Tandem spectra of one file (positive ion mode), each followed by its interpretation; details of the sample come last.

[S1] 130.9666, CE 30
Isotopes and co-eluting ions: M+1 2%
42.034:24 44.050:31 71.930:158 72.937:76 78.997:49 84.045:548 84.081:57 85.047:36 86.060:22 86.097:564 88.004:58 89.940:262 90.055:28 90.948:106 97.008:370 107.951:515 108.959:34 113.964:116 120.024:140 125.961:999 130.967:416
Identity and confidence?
Likely iron adduct ion: FeC2H5NO2+. A better scan would help confirm this. Estimated probability 0.95. Retention 0.8 min.

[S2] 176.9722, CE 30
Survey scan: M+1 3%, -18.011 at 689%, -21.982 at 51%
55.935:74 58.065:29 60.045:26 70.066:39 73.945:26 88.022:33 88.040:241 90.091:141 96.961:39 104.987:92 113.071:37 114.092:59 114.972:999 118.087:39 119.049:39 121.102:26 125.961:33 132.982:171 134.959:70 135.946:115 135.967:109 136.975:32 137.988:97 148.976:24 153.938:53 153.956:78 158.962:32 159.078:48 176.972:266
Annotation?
Reads as inorganic or metal-containing ion. A better scan would help confirm this. Estimated probability 0.78. Retention 0.8 min.

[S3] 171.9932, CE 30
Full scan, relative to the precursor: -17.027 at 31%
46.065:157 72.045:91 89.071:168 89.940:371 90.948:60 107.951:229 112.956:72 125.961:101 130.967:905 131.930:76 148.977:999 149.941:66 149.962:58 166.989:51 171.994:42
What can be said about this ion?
Reads as inorganic or metal-containing ion. Estimated probability 0.80. Retention 0.8 min.

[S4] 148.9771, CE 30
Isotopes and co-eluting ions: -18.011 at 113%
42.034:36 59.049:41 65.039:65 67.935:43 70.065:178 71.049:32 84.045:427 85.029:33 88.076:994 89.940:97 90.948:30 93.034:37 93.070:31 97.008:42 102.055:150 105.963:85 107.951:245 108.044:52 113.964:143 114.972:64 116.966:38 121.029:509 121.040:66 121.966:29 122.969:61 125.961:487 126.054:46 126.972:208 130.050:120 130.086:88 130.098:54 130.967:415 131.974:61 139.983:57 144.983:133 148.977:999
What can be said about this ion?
Reads as inorganic or metal-containing ion. A better scan would help confirm this. Estimated probability 0.78. Retention 0.8 min.

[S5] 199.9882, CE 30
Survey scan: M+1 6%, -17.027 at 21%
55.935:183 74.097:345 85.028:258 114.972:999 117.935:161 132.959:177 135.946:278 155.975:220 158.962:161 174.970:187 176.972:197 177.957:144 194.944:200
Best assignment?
Reads as inorganic or metal-containing ion. Estimated probability 0.80. Retention 0.8 min.

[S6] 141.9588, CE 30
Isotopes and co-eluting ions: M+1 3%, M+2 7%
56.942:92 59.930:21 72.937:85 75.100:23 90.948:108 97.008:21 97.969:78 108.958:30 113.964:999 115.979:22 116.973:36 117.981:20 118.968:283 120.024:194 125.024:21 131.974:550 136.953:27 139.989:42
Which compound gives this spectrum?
Reads as inorganic or metal-containing ion. Estimated probability 0.80. Retention 0.8 min.

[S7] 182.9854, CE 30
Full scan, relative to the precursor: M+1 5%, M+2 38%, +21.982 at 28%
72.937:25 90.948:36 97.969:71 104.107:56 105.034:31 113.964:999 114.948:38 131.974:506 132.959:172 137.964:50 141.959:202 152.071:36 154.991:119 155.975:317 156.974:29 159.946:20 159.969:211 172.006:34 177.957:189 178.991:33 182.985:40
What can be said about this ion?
Reads as inorganic or metal-containing ion. Estimated probability 0.80. Retention 0.8 min.

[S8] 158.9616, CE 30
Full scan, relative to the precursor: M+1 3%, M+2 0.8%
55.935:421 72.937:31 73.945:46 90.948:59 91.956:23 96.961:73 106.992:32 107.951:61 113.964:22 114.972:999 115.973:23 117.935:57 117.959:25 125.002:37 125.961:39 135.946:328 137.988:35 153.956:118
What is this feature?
Reads as inorganic or metal-containing ion. Estimated probability 0.80. Retention 0.8 min.

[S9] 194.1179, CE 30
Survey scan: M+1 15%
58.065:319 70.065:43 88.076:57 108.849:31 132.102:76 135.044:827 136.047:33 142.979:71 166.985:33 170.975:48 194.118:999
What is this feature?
Tentatively (4-carboxyphenyl)methyl-trimethylazanium, C[N+](C)(C)Cc1ccc(C(=O)O)cc1 (C11H16NO2, [M]+). Estimated probability 0.55. Retention 0.8 min.
Structure candidates for C11H16NO2 [M]+, most likely first: 55% (4-carboxyphenyl)methyl-trimethylazanium, C[N+](C)(C)Cc1ccc(C(=O)O)cc1; 6% (3-carboxyphenyl)methyl-trimethylazanium, C[N+](C)(C)Cc1cccc(C(=O)O)c1; 39% not listed
Peak assignments: 58.065 = C3H8N+ (loss of C8H8O2); 70.065 = C4H8N+ (loss of C7H8O2); 88.076 = C4H10NO+ (loss of C7H6O); 135.044 = C8H7O2+ (loss of C3H9N); 194.118 = C11H16NO2+ precursor

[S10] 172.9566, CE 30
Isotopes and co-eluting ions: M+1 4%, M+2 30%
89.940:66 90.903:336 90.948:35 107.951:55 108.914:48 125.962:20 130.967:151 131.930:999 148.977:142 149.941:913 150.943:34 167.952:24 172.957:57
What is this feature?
Reads as inorganic or metal-containing ion. Estimated probability 0.80. Retention 0.8 min.

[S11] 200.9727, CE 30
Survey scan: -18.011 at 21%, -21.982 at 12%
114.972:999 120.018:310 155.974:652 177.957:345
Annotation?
Reads as inorganic or metal-containing ion. Estimated probability 0.65. Retention 0.8 min.

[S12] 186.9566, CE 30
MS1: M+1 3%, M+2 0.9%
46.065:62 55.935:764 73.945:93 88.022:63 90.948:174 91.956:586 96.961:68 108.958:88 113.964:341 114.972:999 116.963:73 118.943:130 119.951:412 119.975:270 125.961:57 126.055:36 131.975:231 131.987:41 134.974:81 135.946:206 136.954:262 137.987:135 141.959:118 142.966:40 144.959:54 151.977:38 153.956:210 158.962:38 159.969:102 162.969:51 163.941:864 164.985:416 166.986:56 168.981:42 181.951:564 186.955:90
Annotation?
Reads as inorganic or metal-containing ion. Estimated probability 0.80. Retention 0.8 min.

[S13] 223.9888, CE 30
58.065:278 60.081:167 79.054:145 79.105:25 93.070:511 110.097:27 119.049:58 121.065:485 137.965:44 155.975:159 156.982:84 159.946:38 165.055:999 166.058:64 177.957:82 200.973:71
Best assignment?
Reads as inorganic or metal-containing ion. A better scan would help confirm this. Estimated probability 0.78. The spectrum may be mixed. Retention 0.8 min.

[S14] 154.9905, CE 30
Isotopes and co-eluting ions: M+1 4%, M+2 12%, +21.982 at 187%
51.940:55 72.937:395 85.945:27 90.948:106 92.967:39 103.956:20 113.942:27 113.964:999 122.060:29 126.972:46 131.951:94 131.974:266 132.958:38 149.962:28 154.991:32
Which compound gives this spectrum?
Reads as inorganic or metal-containing ion. Estimated probability 0.80. Retention 0.8 min.

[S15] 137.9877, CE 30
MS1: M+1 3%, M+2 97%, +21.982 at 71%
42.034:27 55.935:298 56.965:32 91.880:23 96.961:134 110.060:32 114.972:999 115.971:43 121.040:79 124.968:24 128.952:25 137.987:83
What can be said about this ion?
Reads as inorganic or metal-containing ion. Estimated probability 0.80. Retention 0.8 min.

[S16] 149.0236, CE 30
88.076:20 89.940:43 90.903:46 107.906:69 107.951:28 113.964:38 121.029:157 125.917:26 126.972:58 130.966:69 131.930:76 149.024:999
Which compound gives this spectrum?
Ion formula probably C8H5O3+. May be an in-source fragment. The spectrum may be mixed. Retention 0.8 min.

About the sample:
Species: Chryseobacterium timonianum
MS platform: Thermo Orbitrap Exploris 120
Treatment: psychrophilic isolate inoculated, 6.5 C for 10 days
Strain: isolate G5
Material: sterilized milk culture
Group: psychrophile
Method: positive ion mode
Sample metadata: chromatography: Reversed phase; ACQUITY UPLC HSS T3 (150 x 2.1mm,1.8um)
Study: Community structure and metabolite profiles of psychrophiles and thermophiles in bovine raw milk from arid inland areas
